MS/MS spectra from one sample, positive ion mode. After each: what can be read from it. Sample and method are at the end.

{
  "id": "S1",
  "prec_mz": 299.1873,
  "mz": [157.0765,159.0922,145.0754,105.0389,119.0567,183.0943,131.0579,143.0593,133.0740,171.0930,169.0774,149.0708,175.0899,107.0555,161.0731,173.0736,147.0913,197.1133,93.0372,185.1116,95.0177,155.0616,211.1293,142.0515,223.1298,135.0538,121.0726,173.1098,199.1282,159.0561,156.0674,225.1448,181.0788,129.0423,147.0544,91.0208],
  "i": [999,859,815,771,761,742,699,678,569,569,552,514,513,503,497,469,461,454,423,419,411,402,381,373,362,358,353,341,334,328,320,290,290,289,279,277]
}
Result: No confident match or formula. Observed at 3.5 min.

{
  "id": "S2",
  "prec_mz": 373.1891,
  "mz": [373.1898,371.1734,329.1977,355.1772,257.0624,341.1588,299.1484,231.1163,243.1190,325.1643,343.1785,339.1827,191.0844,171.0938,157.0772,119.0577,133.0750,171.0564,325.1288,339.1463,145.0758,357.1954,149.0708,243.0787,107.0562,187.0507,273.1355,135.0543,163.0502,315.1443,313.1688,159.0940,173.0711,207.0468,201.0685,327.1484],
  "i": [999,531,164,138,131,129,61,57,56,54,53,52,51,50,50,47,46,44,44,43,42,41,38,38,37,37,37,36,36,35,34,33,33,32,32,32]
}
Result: Precursor loses H2O to 355.1772, CH2O to 343.1785, CO2 to 329.1977. Observed at 3.1 min.

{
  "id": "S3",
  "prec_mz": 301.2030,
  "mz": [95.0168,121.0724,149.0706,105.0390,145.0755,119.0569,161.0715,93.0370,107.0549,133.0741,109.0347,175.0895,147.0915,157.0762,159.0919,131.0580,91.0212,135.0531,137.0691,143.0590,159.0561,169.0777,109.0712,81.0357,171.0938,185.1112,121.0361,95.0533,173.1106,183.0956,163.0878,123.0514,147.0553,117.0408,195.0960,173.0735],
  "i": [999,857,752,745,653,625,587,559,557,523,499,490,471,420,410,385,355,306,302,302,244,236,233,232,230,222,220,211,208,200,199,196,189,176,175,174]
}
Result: Small ions: 149.0706 C8H9N2O+. Observed at 2.9 min.

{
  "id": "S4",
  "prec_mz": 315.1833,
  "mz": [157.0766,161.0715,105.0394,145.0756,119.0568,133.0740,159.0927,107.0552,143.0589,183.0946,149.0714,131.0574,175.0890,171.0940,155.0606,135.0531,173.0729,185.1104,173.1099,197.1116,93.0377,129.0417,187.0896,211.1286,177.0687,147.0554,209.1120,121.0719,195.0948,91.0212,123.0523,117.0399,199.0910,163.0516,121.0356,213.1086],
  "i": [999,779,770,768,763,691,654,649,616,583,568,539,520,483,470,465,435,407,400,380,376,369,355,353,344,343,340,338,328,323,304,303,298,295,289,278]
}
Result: Small ions: 155.0606 C10H7N2+. Observed at 3.0 min.

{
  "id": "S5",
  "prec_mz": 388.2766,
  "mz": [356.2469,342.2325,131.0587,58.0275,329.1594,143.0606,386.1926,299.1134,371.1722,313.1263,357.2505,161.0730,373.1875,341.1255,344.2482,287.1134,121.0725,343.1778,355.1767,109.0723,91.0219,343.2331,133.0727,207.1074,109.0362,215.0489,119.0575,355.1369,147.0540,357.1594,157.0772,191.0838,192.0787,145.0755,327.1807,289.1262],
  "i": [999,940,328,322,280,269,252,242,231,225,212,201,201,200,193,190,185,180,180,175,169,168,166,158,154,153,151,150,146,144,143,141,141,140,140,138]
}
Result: Small ions: 143.0606 C9H7N2+. Observed at 3.2 min.

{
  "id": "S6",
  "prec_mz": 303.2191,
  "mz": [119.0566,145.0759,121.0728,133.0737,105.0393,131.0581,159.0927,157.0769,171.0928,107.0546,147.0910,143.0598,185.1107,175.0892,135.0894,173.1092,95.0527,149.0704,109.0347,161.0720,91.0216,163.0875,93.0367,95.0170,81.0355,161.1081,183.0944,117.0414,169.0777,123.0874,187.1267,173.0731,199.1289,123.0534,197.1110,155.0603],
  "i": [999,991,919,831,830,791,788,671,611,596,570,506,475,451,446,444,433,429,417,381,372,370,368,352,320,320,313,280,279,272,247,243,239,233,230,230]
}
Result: Unassigned. Observed at 2.8 min.

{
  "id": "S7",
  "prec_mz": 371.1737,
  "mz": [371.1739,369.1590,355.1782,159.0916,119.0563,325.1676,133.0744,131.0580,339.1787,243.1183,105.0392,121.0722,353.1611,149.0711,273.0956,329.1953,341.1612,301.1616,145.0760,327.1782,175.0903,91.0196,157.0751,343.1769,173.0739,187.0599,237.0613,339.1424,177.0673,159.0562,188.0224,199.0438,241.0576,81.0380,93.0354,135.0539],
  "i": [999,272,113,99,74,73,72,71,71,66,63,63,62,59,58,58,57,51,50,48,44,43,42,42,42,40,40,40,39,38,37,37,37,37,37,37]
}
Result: Precursor loses CH2O2 to 325.1676. Observed at 3.4 min.

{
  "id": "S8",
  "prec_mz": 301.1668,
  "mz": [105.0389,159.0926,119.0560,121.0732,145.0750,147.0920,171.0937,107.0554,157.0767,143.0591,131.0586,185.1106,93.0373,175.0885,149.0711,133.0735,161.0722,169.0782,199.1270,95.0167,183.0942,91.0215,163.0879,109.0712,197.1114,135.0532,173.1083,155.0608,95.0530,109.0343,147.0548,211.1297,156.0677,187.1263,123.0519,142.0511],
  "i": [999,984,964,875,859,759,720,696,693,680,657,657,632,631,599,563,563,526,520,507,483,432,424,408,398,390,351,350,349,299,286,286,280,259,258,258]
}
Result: Small ions: 155.0608 C10H7N2+, 147.0548 C8H7N2O+. Observed at 3.1 min.

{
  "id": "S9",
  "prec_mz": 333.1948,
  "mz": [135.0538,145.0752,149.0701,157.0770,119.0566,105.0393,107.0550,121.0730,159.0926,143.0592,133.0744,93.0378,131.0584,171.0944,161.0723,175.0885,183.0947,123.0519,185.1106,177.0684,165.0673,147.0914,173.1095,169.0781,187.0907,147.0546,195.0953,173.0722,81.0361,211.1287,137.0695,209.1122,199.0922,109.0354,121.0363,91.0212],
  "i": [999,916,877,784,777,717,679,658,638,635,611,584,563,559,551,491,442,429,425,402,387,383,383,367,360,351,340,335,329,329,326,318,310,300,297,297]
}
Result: No confident match or formula. Observed at 2.8 min.

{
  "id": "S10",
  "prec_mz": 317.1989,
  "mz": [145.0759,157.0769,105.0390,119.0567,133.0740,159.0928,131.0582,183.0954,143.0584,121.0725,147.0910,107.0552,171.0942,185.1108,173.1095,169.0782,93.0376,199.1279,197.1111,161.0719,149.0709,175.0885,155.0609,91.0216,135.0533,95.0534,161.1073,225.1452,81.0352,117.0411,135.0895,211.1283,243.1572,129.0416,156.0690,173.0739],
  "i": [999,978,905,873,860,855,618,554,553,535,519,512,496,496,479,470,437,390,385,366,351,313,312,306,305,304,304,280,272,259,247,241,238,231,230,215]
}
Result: Small ions: 161.1073 C10H13N2+. Observed at 3.2 min.

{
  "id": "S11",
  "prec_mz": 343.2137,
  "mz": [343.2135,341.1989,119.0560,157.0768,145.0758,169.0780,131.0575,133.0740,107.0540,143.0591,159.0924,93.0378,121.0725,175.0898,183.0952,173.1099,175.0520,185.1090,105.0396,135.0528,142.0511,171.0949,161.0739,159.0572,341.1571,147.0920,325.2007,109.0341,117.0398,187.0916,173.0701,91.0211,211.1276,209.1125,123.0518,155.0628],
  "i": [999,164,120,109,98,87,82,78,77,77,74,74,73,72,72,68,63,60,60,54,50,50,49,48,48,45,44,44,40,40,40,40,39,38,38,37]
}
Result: Unknown. Observed at 3.6 min.

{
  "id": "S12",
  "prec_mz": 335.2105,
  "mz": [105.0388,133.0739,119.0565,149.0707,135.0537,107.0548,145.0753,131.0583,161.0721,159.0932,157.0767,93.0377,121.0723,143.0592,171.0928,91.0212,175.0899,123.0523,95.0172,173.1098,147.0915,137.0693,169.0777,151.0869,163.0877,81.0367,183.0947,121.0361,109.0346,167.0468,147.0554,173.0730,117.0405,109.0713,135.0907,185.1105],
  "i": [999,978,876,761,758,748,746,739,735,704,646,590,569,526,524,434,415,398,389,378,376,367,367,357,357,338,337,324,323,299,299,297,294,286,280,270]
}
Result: Small ions: 151.0869 C8H11N2O+. Observed at 3.3 min.

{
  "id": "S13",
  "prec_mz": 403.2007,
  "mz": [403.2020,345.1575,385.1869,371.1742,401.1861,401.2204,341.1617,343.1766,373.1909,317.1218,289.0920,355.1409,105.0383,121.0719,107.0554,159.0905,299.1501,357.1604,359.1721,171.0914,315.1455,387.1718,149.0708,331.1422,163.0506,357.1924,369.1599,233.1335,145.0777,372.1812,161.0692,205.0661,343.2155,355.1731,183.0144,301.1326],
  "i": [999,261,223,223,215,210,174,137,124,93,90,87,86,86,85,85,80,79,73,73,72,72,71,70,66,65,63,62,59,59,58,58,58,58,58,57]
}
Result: Precursor loses CH4O to 371.1742. Observed at 3.0 min.

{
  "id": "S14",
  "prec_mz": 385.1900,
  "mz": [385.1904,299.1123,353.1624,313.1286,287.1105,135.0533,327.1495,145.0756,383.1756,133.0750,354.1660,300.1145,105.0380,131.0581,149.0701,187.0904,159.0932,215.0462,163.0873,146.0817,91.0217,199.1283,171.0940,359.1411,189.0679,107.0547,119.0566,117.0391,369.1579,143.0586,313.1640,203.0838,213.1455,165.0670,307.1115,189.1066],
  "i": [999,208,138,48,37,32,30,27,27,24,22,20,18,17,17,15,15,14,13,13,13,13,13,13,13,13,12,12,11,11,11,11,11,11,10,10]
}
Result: Precursor loses CH4O to 353.1624. Observed at 3.4 min.

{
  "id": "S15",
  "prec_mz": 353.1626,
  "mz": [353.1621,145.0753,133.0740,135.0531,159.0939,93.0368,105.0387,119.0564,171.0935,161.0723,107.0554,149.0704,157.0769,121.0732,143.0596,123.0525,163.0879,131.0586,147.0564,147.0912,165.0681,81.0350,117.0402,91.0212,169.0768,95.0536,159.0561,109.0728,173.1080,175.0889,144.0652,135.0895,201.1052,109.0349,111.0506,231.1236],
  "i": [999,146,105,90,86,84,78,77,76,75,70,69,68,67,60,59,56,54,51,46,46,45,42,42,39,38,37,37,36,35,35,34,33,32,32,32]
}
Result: Small ions: 149.0704 C8H9N2O+, 144.0652 C6H10NO3+. Observed at 3.0 min.

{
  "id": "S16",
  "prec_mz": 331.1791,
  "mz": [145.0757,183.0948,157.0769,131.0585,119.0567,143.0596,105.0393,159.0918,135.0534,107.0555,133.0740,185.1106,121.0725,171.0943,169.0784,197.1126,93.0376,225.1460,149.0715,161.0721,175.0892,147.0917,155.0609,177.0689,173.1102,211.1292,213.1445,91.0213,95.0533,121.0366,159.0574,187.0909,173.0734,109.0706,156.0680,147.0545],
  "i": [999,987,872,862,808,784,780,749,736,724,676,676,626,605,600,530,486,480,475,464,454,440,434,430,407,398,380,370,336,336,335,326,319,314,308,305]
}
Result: Small ions: 155.0609 C10H7N2+. Observed at 3.1 min.

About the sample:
Sample origin: Lobophytum sp.
Mass spectrometer: maXis
Run details: material: soft coral extract
Data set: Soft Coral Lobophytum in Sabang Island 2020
Keywords: Soft Coral, Diterpene, Cembranoids
